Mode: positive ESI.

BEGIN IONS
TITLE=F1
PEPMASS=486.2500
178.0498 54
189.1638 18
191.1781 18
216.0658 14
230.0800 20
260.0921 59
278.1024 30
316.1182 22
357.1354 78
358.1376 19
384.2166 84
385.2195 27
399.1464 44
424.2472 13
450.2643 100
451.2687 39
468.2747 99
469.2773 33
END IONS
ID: No annotation. Observed at 262 s.

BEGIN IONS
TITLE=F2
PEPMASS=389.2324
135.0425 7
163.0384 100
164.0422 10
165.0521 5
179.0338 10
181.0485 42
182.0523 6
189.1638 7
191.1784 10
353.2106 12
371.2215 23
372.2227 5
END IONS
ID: Losses from the precursor: H2O to 371.2215, 2 H2O to 353.2106. Peaks explained: 181.0485 C9H9O4+, 163.0384 C9H7O3+. Tentatively Mer-NF5003E, CC1CCC2C(C)(C)C(O)CCC2(C)C12Cc1c(O)cc(CO)c(C=O)c1O2 or a related isomer (C23H32O5, [M+H]+). Confidence 0.61. Observed at 262 s.
Candidates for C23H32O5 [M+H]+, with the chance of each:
- Mer-NF5003E, CC1CCC2C(C)(C)C(O)CCC2(C)C12Cc1c(O)cc(CO)c(C=O)c1O2 35%
- Myrothecisin D, CC1CCC2C(=CCC(O)C2(C)C)C1(C)Cc1c(O)cc(CO)c(C=O)c1O 19%
- CC1CCC2C(C)(C)C(O)CCC2(C)C12Cc1c(cc(CO)c(C=O)c1O)O2 13%
- something else 33%

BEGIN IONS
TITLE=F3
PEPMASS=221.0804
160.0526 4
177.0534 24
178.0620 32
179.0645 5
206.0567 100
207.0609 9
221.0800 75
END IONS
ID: [M+H]+ of C12H12O4; probably Eugenitin, COc1cc2oc(C)cc(=O)c2c(O)c1C or a near isomer. Confidence 0.77. Observed at 262 s.
Candidates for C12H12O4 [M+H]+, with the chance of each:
- Eugenitin, COc1cc2oc(C)cc(=O)c2c(O)c1C 36%
- 2,6-dimethyl-5-methoxyl-7-hydroxylchromone, COc1c(C)c(O)cc2oc(C)cc(=O)c12 6%
- Isoeugenitin, COc1cc(O)c2c(=O)cc(C)oc2c1C 4%
- something else 54%

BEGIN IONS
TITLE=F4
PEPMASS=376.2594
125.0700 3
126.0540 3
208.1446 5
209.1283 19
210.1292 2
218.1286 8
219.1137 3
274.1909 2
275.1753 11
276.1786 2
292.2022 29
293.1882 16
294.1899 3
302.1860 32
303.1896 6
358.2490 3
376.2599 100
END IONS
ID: Losses from the precursor: H2O to 358.2490. Main product ions: 302.1860 C17H24N3O2+, 292.2022 C16H26N3O2+, 209.1283 C11H17N2O2+. [M+H]+ of C21H33N3O3, probably CC(C)(C)C(=O)Nc1cc(NC(=O)C(C)(C)C)cc(NC(=O)C(C)(C)C)c1. Confidence 0.71. Observed at 266 s.
Candidates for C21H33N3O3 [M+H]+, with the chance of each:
- CC(C)(C)C(=O)Nc1cc(NC(=O)C(C)(C)C)cc(NC(=O)C(C)(C)C)c1 71%
- something else 29%

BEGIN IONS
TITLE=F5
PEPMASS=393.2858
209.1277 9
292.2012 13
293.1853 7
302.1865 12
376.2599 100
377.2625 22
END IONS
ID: Losses from the precursor: NH3 to 376.2599. [M+NH4]+ of C21H33N3O3; best candidate, uncertain: CC(C)(C)C(=O)Nc1cc(NC(=O)C(C)(C)C)cc(NC(=O)C(C)(C)C)c1. Confidence 0.67. Observed at 266 s.
Candidates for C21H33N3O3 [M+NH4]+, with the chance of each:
- CC(C)(C)C(=O)Nc1cc(NC(=O)C(C)(C)C)cc(NC(=O)C(C)(C)C)c1 67%
- N-[3,5-bis(2-methylbutanoylamino)phenyl]-2-methylbutanamide, CCC(C)C(=O)Nc1cc(NC(=O)C(C)CC)cc(NC(=O)C(C)CC)c1 5%
- something else 28%

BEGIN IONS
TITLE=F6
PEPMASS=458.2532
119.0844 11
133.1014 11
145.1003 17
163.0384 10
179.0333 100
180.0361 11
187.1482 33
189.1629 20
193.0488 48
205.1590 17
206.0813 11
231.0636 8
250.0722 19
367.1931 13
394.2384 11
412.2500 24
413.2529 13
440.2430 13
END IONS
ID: Losses from the precursor: H2O to 440.2430, CH2O2 + H2O to 394.2384. Ion C26H36NO6+, likely [M+H]+ of C26H35NO6; structure open. Confidence 0.83. Observed at 267 s.
Candidates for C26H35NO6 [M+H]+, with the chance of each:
- CC(C(=O)O)N1Cc2c(cc(O)c3c2OC2(C3)C(C)CCC3C(C)(C)C(O)CCC32C)C1=O 45%
- CC(=O)CN1Cc2c(cc(O)c3c2OC2(C3)C(C)CCC3C(C)(C)C(O)C(O)CC32C)C1=O (in silico) 4%
- something else 51%

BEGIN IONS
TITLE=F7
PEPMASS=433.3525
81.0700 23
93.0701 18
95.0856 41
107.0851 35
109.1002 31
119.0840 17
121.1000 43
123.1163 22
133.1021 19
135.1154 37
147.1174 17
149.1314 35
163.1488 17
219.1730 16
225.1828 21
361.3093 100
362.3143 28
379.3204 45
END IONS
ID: Losses from the precursor: 3 H2O to 379.3204. Fragment formulas: 379.3204 C24H43O3+, 361.3093 C24H41O2+, 121.1000 C9H13+. Ion C24H49O6+, likely [M+H]+ of C24H48O6; structure open. Confidence 0.72. Observed at 268 s.
Candidates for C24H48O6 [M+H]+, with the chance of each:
- CCCCCCCC(O)C(O)CCC(O)C(O)CCCCCCCCCCC(=O)O (in silico) 6%
- Tetrasclerol F, CCCCCCCCCC(O)C(O)CCC(O)C(O)CCCCCCCCC(=O)O 4%
- something else 90%

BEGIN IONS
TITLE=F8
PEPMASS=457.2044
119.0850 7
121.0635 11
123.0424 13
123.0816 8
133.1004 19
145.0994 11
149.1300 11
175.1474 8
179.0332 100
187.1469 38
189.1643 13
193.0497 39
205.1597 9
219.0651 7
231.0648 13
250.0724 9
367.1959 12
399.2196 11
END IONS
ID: Losses from the precursor: C12H20O10 to 133.1004. Low-mass fragments fit 133.1004 C10H13+, 119.0850 C9H11+. Observed at 271 s.

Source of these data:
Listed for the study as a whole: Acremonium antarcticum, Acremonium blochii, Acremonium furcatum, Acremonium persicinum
MS platform: impact HD
Preparation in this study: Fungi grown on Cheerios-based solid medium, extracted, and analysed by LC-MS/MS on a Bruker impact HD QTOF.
Material: fungal culture extract
Medium: Cheerios-based medium
Title: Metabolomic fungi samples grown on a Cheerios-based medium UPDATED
Keywords: Metabolomic, fungi, Microbes, Cheerios
Accession: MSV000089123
